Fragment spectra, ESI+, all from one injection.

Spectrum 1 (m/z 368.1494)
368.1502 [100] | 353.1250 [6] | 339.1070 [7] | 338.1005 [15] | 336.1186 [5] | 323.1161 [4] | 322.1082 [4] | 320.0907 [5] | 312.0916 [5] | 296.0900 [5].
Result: Ion formula probably C21H22NO5+. (p = 0.63). Eluted at 7.2 min.
Assigned peaks: 296.0900: C17H14NO4+ | 320.0907: C19H14NO4+ | 322.1082: C19H16NO4+ | 338.1005: C19H16NO5+ | 368.1502: C21H22NO5+ precursor

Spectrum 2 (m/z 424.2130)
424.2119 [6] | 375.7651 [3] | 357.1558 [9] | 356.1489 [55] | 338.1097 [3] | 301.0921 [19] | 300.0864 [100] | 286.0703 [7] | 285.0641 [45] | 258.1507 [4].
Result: Losses from the precursor: C5H8 to 356.1489. Tentative formulas, best first: C25H30NO5+, score 0.57. Under C25H30NO5+: assigned ions: 356.1489 C20H22NO5+, 300.0864 C16H14NO5+. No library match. Eluted at 6.9 min.

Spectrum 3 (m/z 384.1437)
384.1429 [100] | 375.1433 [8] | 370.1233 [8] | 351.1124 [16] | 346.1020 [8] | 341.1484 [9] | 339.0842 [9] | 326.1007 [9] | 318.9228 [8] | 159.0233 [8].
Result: Ion formula probably C21H22NO6+. This scan alone may not settle the call. Eluted at 6.9 min.

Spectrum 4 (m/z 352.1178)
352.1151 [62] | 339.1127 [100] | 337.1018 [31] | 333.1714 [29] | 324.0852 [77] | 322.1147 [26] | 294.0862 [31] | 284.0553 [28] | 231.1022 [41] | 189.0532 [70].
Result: Losses from the precursor: C2H4 to 324.0852, C5H8 to 284.0553. Tentative formulas, best first: C20H18NO5+, score 0.59. Under C20H18NO5+: fragment formulas: 324.0852 C18H14NO5+, 284.0553 C15H10NO5+, 231.1022 C14H15O3+, 189.0532 C11H9O3+. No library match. Eluted at 7.0 min.

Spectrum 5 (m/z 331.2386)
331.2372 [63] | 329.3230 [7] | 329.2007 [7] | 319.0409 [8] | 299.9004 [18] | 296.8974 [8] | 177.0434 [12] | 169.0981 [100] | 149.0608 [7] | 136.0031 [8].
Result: Tentative formulas, best first: C20H31N2O2+, score 0.28. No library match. Eluted at 7.4 min.

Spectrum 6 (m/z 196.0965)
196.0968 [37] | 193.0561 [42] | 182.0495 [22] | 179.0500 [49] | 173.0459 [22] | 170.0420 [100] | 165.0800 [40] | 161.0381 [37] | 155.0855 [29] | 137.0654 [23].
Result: Ion formula probably C10H14NO3+. Some main peaks are unassigned, so the spectrum may be mixed. Eluted at 6.5 min.

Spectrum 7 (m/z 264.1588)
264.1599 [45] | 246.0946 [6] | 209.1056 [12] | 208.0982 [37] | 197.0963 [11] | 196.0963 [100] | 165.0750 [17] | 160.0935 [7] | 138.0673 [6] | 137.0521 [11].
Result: Ion formula probably C15H22NO3+. (p = 0.60). Eluted at 6.4 min.
Assigned peaks: 196.0963: C10H14NO3+ | 197.0963: C14H13O+ | 208.0982: C11H14NO3+ | 264.1599: C15H22NO3+ precursor

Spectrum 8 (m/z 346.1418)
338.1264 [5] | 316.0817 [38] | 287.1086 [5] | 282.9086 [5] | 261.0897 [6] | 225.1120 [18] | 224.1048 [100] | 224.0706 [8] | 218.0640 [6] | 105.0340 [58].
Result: C22H20NO3+; most likely C22H19NO3 as [M+H]+. No structure assigned. This scan alone may not settle the call. (p = 0.78). Eluted at 6.3 min.
Chance of each structure for C22H19NO3 [M+H]+: (2-benzamido-1-phenylethyl) benzoate, O=C(NCC(OC(=O)c1ccccc1)c1ccccc1)c1ccccc1: 0.22 | none of these: 0.78
Assigned peaks: 105.0340: C7H5O+ | 224.0706: C14H10NO2+ | 224.1048: C15H14NO+ | 261.0897: C18H13O2+ | 287.1086: C20H15O2+

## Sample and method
Source: Citrus sinensis
Mass spectrometer: maXis 4G
Preparation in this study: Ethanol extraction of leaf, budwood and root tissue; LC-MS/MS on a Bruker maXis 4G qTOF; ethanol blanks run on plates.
This injection: material: Roots; strain: Parson Brown scion; setting: orchard grove; disease rating: 0.5; extract: ethanol; genotype: rootstock Sour Orange
Project: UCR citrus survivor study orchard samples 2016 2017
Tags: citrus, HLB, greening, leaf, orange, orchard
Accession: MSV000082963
